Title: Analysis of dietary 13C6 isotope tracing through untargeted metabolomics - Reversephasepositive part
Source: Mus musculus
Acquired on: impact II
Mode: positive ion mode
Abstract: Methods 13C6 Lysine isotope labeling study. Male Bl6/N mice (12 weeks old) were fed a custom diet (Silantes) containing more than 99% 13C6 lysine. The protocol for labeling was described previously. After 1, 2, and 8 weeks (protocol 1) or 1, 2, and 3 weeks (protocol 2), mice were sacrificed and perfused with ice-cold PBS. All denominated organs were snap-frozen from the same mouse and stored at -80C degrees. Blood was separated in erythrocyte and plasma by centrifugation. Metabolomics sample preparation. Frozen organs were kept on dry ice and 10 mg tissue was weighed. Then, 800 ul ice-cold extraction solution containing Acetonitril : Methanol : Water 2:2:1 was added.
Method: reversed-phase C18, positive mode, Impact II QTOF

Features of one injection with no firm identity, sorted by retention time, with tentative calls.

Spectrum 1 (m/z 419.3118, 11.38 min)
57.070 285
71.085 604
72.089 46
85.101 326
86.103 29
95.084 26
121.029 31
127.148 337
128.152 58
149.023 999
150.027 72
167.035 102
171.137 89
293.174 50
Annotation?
Likely Diisononyl phthalate, CC(C)CCCCCCOC(=O)c1ccccc1C(=O)OCCCCCCC(C)C or a close isomer (C26H42O4, [M+H]+). Class: Benzene and substituted derivatives.
Candidates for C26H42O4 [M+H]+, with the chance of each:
  Diisononyl phthalate, CC(C)CCCCCCOC(=O)c1ccccc1C(=O)OCCCCCCC(C)C, p=0.74
  Bis(3,5,5-trimethylhexyl) phthalate, CC(CCOC(=O)c1ccccc1C(=O)OCCC(C)CC(C)(C)C)CC(C)(C)C, p=0.08
  none of these, p=0.18
Peak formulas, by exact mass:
  293.174 C17H25O4+
  171.137 C10H19O2+
  149.023 C8H5O3+
  127.148 C9H19+
  85.101 C6H13+
  71.085 C5H11+
  57.070 C4H9+

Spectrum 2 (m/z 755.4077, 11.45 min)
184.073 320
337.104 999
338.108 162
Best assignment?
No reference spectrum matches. Formula candidates: C39H64O12P+ (96% of fragment height).

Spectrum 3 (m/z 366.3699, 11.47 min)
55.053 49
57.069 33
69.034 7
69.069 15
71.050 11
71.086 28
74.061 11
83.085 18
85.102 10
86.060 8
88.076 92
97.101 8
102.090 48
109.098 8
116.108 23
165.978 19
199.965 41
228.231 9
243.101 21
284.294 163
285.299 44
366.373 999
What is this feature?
Tentatively N-cyclohexyloctadecanamide, CCCCCCCCCCCCCCCCCC(=O)NC1CCCCC1 or a related isomer (C24H47NO, [M+H]+).
Candidates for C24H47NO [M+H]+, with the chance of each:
  N-cyclohexyloctadecanamide, CCCCCCCCCCCCCCCCCC(=O)NC1CCCCC1, p=0.58
  none of these, p=0.42
Peak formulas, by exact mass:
  366.373 C24H48NO+ (precursor)
  284.294 C18H38NO+
  228.231 C14H30NO+
  102.090 C5H12NO+
  97.101 C7H13+
  88.076 C4H10NO+
  86.060 C4H8NO+
  85.102 C6H13+
  83.085 C6H11+
  71.086 C5H11+
  69.069 C5H9+
  69.034 C4H5O+
  57.069 C4H9+
  55.053 C4H7+

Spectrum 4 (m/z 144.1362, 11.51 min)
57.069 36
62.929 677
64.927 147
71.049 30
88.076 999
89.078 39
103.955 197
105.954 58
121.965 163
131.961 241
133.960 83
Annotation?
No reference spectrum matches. Formula: undetermined. Losses from the precursor: C4H8 to 88.076.

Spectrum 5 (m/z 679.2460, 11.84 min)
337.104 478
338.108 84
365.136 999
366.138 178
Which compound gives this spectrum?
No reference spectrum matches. Formula candidates: C38H40NaO10+ (100% of fragment height).

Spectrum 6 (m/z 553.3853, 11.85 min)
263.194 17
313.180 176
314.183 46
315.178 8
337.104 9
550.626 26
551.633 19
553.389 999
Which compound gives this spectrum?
Best ion formula, uncertain: C30H58NaO5S+.
Candidates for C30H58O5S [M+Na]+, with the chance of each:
  Didodecyl 3,3'-sulphinylbispropionate, CCCCCCCCCCCCOC(=O)CC[S+]([O-])CCC(=O)OCCCCCCCCCCCC, p=0.37
  none of these, p=0.63
Peak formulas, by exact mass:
  553.389 C30H58NaO5S+ (precursor)
  313.180 C15H30NaO3S+

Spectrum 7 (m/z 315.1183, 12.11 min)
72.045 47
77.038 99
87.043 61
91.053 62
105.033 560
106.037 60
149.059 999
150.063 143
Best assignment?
Likely Diethylene glycol dibenzoate, O=C(OCCOCCOC(=O)c1ccccc1)c1ccccc1 or a close isomer (C18H18O5, [M+H]+).
Candidates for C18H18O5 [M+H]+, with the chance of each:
  Diethylene glycol dibenzoate, O=C(OCCOCCOC(=O)c1ccccc1)c1ccccc1, p=0.41
  none of these, p=0.59
Peak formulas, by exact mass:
  149.059 C9H9O2+
  105.033 C7H5O+
  91.053 C7H7+
  87.043 C4H7O2+
  77.038 C6H5+

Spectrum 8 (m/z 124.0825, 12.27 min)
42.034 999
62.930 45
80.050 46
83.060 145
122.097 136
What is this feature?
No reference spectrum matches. Formula: undetermined.

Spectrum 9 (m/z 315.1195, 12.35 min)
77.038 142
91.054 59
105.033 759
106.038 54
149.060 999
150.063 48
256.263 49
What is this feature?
Likely Diethylene glycol dibenzoate, O=C(OCCOCCOC(=O)c1ccccc1)c1ccccc1 or a close isomer (C18H18O5, [M+H]+).
Candidates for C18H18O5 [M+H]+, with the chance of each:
  Diethylene glycol dibenzoate, O=C(OCCOCCOC(=O)c1ccccc1)c1ccccc1, p=0.41
  none of these, p=0.59
Peak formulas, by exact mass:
  149.060 C9H9O2+
  105.033 C7H5O+
  91.054 C7H7+
  77.038 C6H5+

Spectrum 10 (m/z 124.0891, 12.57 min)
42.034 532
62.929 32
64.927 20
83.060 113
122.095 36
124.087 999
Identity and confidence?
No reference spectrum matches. Formula: undetermined.

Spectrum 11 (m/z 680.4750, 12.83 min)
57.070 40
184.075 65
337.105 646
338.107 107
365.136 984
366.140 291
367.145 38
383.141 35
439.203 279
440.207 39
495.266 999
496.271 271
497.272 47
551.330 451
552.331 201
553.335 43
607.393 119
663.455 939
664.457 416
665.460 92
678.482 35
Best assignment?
[M+NH4]+ of C42H63O4P, probably Tris(2,4-di-tert-butylphenyl)phosphate, CC(C)(C)c1ccc(OP(=O)(Oc2ccc(C(C)(C)C)cc2C(C)(C)C)Oc2ccc(C(C)(C)C)cc2C(C)(C)C)c(C(C)(C)C)c1.

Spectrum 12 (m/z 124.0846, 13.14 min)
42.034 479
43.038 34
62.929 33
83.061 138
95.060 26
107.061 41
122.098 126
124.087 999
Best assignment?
C6H10N3+; most likely C6H9N3 as [M+H]+. No structure assigned.
Candidates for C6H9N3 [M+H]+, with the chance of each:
  3,3'-Iminobispropanenitrile, N#CCCNCCC#N, p=0.49
  2,5-dimethylpyrimidin-4-amine, Cc1ncc(C)c(N)n1, p=0.09
  none of these, p=0.42
Peak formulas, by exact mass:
  124.087 C6H10N3+ (precursor)
  107.061 C6H7N2+
  95.060 C5H7N2+
  83.061 C4H7N2+
  42.034 C2H4N+

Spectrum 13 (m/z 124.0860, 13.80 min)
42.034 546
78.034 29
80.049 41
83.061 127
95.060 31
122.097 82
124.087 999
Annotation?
C6H10N3+; most likely C6H9N3 as [M+H]+. No structure assigned.
Candidates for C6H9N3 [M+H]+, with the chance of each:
  2,4,6-trimethyl-1,3,5-triazine, Cc1nc(C)nc(C)n1, p=0.18
  none of these, p=0.82
Peak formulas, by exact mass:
  124.087 C6H10N3+ (precursor)
  95.060 C5H7N2+
  83.061 C4H7N2+
  80.049 C5H6N+
  78.034 C5H4N+
  42.034 C2H4N+

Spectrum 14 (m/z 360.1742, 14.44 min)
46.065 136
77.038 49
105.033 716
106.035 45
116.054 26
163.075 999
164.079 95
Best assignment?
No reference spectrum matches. Formula candidates: C21H24F2NO2+ (78% of fragment height); C15H26N3O7+ (88% of fragment height).

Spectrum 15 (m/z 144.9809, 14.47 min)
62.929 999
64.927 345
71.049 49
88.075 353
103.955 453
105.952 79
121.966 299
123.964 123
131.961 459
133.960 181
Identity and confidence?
Likely inorganic or metal-containing ion.

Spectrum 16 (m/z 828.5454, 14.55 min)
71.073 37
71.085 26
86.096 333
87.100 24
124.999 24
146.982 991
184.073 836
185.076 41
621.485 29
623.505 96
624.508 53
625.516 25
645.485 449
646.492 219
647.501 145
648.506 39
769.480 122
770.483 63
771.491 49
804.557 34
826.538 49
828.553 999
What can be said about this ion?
C46H80NNaO8P+; most likely C46H80NO8P as [M+Na]+. No structure assigned. Class: Glycerophospholipids.
Peak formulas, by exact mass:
  828.553 C46H80NNaO8P+ (precursor)
  771.491 C43H73NaO8P+
  146.982 C2H5NaO4P+
  86.096 C5H12N+

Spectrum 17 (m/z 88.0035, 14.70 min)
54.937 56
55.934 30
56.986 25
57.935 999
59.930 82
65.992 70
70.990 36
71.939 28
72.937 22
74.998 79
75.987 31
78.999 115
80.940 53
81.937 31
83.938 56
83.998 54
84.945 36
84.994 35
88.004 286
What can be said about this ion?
Likely inorganic or metal-containing ion.

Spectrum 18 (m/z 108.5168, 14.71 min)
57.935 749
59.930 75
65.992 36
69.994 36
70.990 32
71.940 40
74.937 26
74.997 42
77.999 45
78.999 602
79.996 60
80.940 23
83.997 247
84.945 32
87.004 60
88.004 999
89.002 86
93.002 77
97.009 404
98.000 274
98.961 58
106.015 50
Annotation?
Likely inorganic or metal-containing ion. This scan alone may not settle the call.

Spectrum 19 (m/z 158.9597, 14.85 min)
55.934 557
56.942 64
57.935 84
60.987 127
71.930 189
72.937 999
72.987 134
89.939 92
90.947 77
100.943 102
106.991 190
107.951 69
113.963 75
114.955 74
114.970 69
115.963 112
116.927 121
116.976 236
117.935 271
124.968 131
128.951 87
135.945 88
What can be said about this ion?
Likely inorganic or metal-containing ion.

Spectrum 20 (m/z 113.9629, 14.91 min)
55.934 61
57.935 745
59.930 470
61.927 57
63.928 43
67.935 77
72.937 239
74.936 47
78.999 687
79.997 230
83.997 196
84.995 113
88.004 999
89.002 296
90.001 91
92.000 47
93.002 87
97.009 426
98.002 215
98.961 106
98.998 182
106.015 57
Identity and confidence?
Likely inorganic or metal-containing ion. This scan alone may not settle the call.

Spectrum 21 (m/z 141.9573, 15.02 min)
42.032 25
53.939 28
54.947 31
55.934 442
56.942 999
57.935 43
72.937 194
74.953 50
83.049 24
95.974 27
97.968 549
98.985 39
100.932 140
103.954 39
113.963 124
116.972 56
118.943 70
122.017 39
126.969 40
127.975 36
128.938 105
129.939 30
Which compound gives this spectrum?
Likely inorganic or metal-containing ion.

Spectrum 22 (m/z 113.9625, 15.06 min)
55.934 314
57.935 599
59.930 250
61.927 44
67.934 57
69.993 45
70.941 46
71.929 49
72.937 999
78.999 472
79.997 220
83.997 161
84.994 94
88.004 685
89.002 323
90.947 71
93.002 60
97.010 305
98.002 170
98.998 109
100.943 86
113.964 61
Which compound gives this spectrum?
Likely inorganic or metal-containing ion. This scan alone may not settle the call.
